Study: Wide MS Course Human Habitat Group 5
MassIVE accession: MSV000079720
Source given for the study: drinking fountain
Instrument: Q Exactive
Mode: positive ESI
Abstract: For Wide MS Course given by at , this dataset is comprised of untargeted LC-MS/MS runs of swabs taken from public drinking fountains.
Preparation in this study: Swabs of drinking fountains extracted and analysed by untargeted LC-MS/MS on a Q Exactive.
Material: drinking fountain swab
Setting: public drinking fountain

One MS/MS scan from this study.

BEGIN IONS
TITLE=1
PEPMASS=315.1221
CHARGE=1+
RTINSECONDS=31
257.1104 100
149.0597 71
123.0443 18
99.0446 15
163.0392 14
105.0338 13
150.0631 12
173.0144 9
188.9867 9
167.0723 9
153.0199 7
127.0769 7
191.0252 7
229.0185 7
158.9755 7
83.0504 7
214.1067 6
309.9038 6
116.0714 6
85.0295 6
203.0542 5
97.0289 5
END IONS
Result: Ion C18H19O5+, likely [M+H]+ of C18H18O5; structure open. This scan alone may not settle the call.
Assigned peaks: 97.0289 C5H5O2+; 99.0446 C5H7O2+; 105.0338 C7H5O+; 123.0443 C7H7O2+ (loss of C11H12O3); 149.0597 C9H9O2+ (loss of C9H10O3); 163.0392 C9H7O3+ (loss of C9H12O2)
